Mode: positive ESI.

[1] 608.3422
Masse 135.1146, Int. 8
Masse 147.1141, Int. 10
Masse 158.0790, Int. 14
Masse 161.1346, Int. 13
Masse 201.1595, Int. 19
Masse 215.1798, Int. 24 "C16H23+"
Masse 229.1581, Int. 11 "C16H21O+"
Masse 229.1939, Int. 11 "C17H25+"
Masse 243.1769, Int. 12
Masse 243.2080, Int. 7
Masse 252.1539, Int. 7
Masse 318.1956, Int. 8
Masse 321.2556, Int. 24 "C24H33+"
Masse 322.2609, Int. 10
Masse 339.2662, Int. 32 "C24H35O+"
Masse 340.2658, Int. 9 "C23H34NO+"
Masse 414.2976, Int. 100 "C26H40NO3+ loss of C6H10O7"
Masse 415.3029, Int. 36
Tentative composition C32H50NO10+. Class: Steroids and steroid derivatives. Retention 4.2 min.

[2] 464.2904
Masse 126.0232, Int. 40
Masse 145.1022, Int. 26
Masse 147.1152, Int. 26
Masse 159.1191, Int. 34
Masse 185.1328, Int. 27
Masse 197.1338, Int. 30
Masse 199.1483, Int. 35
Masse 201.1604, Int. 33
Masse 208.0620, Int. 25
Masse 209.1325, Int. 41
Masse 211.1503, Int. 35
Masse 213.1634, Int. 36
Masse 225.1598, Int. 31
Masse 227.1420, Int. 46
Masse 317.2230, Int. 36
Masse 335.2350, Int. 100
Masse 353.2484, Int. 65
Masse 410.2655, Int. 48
Unknown. Retention 4.3 min.

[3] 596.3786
Masse 126.0550, Int. 25 "C6H8NO2+"
Masse 127.0553, Int. 4
Masse 135.1173, Int. 3
Masse 138.0152, Int. 3
Masse 138.0550, Int. 100 "C7H8NO2+"
Masse 139.0579, Int. 10
Masse 144.0663, Int. 32 "C6H10NO3+"
Masse 147.1149, Int. 5
Masse 149.1336, Int. 4
Masse 161.1330, Int. 3
Masse 168.0665, Int. 43 "C8H10NO3+"
Masse 186.0761, Int. 47 "C8H12NO4+"
Masse 187.0785, Int. 6
Masse 204.0863, Int. 71 "C8H14NO5+"
Masse 205.0844, Int. 5 "C12H13O3+"
Masse 275.2042, Int. 3
Masse 337.2542, Int. 4
Masse 357.2797, Int. 9 "C24H37O2+"
[M+H]+ of C32H53NO9; a weak lead is CC(=O)NC1C(OC2CC3C4CCC(C(C)CCC(=O)O)C4(C)CCC3C3(C)CCC(O)CC23)OC(CO)C(O)C1O or something close to it. Class: Steroids and steroid derivatives. Retention 4.4 min.
Possible structures for C32H53NO9 [M+H]+ (probability): CC(=O)NC1C(OC2CC3C4CCC(C(C)CCC(=O)O)C4(C)CCC3C3(C)CCC(O)CC23)OC(CO)C(O)C1O, p=11%; CC(=O)NC1C(OC2CCC3(C)C(C2)CC(O)C2C3CCC3(C)C(C(C)CCC(=O)O)CCC23)OC(CO)C(O)C1O, p=8%; CC(=O)NC1C(OC2CC3CC(O)CCC3(C)C3CCC4(C)C(C(C)CCC(=O)O)CCC4C23)OC(CO)C(O)C1O, p=5%; CC(=O)NC1C(OC2CCC3(C)C(CCC4C3CC(O)C3(C)C(C(C)CCC(=O)O)CCC43)C2)OC(CO)C(O)C1O, p=5%; CC(=O)NC1C(OC2CCC3(C)C(C2)C(O)CC2C4CCC(C(C)CCC(=O)O)C4(C)CCC23)OC(CO)C(O)C1O, p=4%; other, p=67%

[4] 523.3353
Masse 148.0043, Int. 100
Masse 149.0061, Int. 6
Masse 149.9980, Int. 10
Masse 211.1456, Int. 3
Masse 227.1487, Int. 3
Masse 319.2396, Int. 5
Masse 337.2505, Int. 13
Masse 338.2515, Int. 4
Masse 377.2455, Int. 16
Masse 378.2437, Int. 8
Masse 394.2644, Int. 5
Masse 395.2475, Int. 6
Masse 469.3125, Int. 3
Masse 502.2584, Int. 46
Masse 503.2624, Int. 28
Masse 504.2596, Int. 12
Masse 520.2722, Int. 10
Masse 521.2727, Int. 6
Tentative composition C28H47N2O7+. A better scan would help confirm this. Retention 4.4 min.

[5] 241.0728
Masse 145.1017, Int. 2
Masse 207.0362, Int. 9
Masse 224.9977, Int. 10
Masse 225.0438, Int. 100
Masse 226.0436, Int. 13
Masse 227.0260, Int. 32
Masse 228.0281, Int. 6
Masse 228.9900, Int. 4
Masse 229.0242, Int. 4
Reads as siloxane background ion. Retention 4.7 min.

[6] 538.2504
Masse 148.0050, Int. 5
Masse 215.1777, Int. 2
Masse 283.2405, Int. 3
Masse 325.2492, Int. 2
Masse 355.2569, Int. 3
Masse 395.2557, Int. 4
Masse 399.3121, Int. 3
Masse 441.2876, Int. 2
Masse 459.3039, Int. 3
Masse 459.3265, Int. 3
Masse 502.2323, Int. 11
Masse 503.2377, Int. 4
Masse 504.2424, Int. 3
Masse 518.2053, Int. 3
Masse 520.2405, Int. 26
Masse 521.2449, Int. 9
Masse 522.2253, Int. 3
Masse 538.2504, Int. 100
Losses from the precursor: H2O to 520.2405, 2 H2O to 502.2323. Retention 4.8 min.

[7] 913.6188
Masse 309.2560, Int. 7
Masse 310.2608, Int. 2
Masse 337.2523, Int. 6 "C24H33O+"
Masse 338.2528, Int. 2
Masse 355.2620, Int. 12 "C24H35O2+"
Masse 356.2628, Int. 3
Masse 373.2729, Int. 8 "C24H37O3+"
Masse 374.2744, Int. 2
Masse 412.2800, Int. 13
Masse 413.2861, Int. 4
Masse 430.2929, Int. 18 "C26H40NO4+"
Masse 431.2969, Int. 5
Masse 448.3038, Int. 100 "C26H42NO5+"
Masse 449.3070, Int. 30
Masse 450.3121, Int. 6
Masse 466.3144, Int. 2
Masse 470.2862, Int. 66
Masse 471.2914, Int. 7
Tentative composition C52H85N2O11+. A better scan would help confirm this. Retention 4.8 min.
Possible structures for C52H84N2O11 [M+H]+ (probability): CC(CCC(=O)NCC(=O)OC1CCC2(C)C(C1)CC(O)C1C2CC(O)C2(C)C(C(C)CCC(=O)NCC(=O)O)CCC12)C1CCC2C3C(O)CC4CC(O)CCC4(C)C3CC(O)C12C, p=25%; CC(CCC(=O)NCC(=O)OC1CC2C(C(O)CC3CC(O)CCC32C)C2CCC(C(C)CCC(=O)C(N)C(=O)O)C12C)C1CCC2C3C(O)CC4CC(O)CCC4(C)C3CC(O)C12C, p=6%; other, p=69%

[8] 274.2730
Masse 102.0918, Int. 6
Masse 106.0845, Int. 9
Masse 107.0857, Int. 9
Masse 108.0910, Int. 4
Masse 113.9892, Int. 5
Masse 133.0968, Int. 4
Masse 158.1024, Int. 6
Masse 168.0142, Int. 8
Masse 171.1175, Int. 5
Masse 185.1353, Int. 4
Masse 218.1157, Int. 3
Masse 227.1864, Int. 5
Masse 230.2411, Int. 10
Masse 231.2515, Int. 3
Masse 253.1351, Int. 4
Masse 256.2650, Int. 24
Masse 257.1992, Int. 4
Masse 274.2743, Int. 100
The ion is C16H36NO2+. Retention 4.8 min.

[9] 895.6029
Masse 309.2563, Int. 13 "C23H33+"
Masse 310.2606, Int. 3
Masse 337.2509, Int. 5
Masse 338.2539, Int. 2
Masse 355.2616, Int. 19
Masse 356.2661, Int. 5
Masse 373.2719, Int. 11
Masse 374.2746, Int. 3
Masse 412.2835, Int. 3
Masse 413.2868, Int. 1
Masse 430.2933, Int. 16 "C26H40NO4+"
Masse 431.2967, Int. 4
Masse 448.3033, Int. 100
Masse 449.3073, Int. 28
Masse 450.3110, Int. 5
Tentative composition C52H83N2O10+. Class: Steroids and steroid derivatives. Retention 4.8 min.

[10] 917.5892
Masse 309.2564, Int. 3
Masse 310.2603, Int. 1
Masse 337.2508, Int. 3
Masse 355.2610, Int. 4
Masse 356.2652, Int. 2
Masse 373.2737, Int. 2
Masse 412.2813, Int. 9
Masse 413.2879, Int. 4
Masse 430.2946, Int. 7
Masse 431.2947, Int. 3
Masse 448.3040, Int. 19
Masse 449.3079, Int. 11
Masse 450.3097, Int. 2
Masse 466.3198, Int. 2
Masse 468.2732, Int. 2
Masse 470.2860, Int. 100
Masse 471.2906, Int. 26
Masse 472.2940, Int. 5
Tentative composition C52H82N2NaO10+. Retention 4.8 min.

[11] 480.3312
Masse 159.1148, Int. 43
Masse 175.1477, Int. 34 "C13H19+"
Masse 185.1335, Int. 31 "C14H17+"
Masse 199.1473, Int. 35 "C15H19+"
Masse 201.1635, Int. 45 "C15H21+"
Masse 209.1313, Int. 36 "C16H17+"
Masse 211.1494, Int. 31 "C16H19+"
Masse 213.1587, Int. 40
Masse 215.1776, Int. 43 "C16H23+"
Masse 227.1421, Int. 40 "C16H19O+"
Masse 227.1778, Int. 45 "C17H23+"
Masse 319.2378, Int. 55
Masse 337.2497, Int. 100 "C24H33O+ loss of C3H13NO5"
Masse 339.2684, Int. 49 "C24H35O+ loss of C3H11NO5"
Masse 411.2874, Int. 30
Masse 412.2834, Int. 98 "C26H38NO3+ loss of CH8O3"
Masse 426.2963, Int. 33
Masse 444.3108, Int. 47 "C27H42NO4+ loss of 2 H2O"
Ion C27H46NO6+, likely [M+H]+ of C27H45NO6; structure open. Class: Steroids and steroid derivatives. Retention 4.9 min.
Possible structures for C27H45NO6 [M+H]+ (probability): COC1CCC2(C)C(C1)CC(O)C1C2CC(O)C2(C)C(C(C)CCC(=O)NCC(=O)O)CCC12, p=21%; COC1CC2CC(O)CCC2(C)C2CC(O)C3(C)C(C(C)CCC(=O)NCC(=O)O)CCC3C12, p=20%; COC1CC2C(C(O)CC3CC(O)CCC32C)C2CCC(C(C)CCC(=O)NCC(=O)O)C12C, p=6%; CC(CCC(=O)NCCC(=O)O)C1CCC2C3C(O)CC4CC(O)CCC4(C)C3CC(O)C12C, p=6%; other, p=47%

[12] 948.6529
Masse 337.2485, Int. 15 "C19H33N2O3+"
Masse 339.2629, Int. 5 "C19H35N2O3+"
Masse 412.2831, Int. 82
Masse 413.2877, Int. 30
Masse 414.2931, Int. 8
Masse 426.2964, Int. 6
Masse 430.2935, Int. 100
Masse 431.3018, Int. 27
Masse 448.3056, Int. 53 "C26H42NO5+"
Masse 449.3057, Int. 17 "C30H41O3+"
Masse 464.2816, Int. 52
Masse 465.2854, Int. 20
Masse 466.3178, Int. 99
Masse 467.3179, Int. 22
Masse 468.3211, Int. 6
Masse 482.2931, Int. 8
Masse 488.2991, Int. 23
Masse 500.3002, Int. 7
Tentative composition C52H90N3O12+. Class: Steroids and steroid derivatives. This ion alone may not settle the call. Retention 4.9 min.

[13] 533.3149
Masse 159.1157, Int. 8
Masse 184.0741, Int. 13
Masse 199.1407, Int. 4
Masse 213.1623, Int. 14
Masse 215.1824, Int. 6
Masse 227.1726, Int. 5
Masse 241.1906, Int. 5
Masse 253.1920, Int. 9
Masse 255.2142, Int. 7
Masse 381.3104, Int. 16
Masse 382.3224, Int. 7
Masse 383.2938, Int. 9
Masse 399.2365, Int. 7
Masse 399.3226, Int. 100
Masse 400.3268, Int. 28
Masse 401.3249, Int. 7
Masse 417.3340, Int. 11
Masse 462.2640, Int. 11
The ion is C27H49O8S+. Some main peaks are unassigned, so the spectrum may be mixed. Retention 4.9 min.

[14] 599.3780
Masse 135.1169, Int. 20 "C10H15+"
Masse 141.0193, Int. 23 "C6H5O4+"
Masse 147.1151, Int. 16 "C11H15+"
Masse 149.1308, Int. 31 "C11H17+"
Masse 161.1294, Int. 28
Masse 175.1475, Int. 20 "C13H19+"
Masse 189.1612, Int. 17
Masse 201.1631, Int. 18 "C15H21+"
Masse 215.1770, Int. 23
Masse 229.1886, Int. 19
Masse 243.2072, Int. 16
Masse 325.2823, Int. 16
Masse 351.3033, Int. 52
Masse 352.3071, Int. 15
Masse 369.3152, Int. 38 "C26H41O+"
Masse 387.3237, Int. 100 "C26H43O2+"
Masse 388.3243, Int. 34
Masse 596.2845, Int. 21
Ion C32H55O10+, likely [M+H]+ of C32H54O10; structure open. Class: Steroids and steroid derivatives. A better scan would help confirm this. Retention 4.9 min.

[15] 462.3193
Masse 147.1161, Int. 44 "C11H15+"
Masse 149.0204, Int. 42
Masse 161.1336, Int. 47 "C12H17+"
Masse 185.1287, Int. 46
Masse 199.1464, Int. 68 "C15H19+"
Masse 201.1641, Int. 57 "C15H21+"
Masse 209.1335, Int. 55 "C16H17+"
Masse 211.1458, Int. 44
Masse 213.1666, Int. 85
Masse 215.1769, Int. 56
Masse 227.1426, Int. 65 "C16H19O+"
Masse 227.1786, Int. 41 "C17H23+"
Masse 309.2529, Int. 83
Masse 337.2485, Int. 100
Masse 339.2668, Int. 72 "C24H35O+ loss of C3H9NO4"
Masse 355.2615, Int. 73 "C24H35O2+ loss of C3H9NO3"
Masse 412.2836, Int. 86 "C26H38NO3+ loss of CH6O2"
Masse 444.3112, Int. 71 "C27H42NO4+ loss of H2O"
The ion is C27H44NO5+. Class: Steroids and steroid derivatives. Retention 5.0 min.
Possible structures for C27H45NO6 [M+H-H2O]+ (probability): COC1CC2CC(O)CCC2(C)C2CC(O)C3(C)C(C(C)CCC(=O)NCC(=O)O)CCC3C12, p=7%; COC1CCC2(C)C(C1)CC(O)C1C2CC(O)C2(C)C(C(C)CCC(=O)NCC(=O)O)CCC12, p=4%; other, p=89%

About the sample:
Source given for the study: animalia
Mass spectrometer: maXis
Preparation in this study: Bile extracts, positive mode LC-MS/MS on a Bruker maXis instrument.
Material: bile
Method: positive mode LC-MS/MS, maXis
Study: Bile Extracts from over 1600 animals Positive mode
Keywords: Bile Acids, Animals, Bile Salts
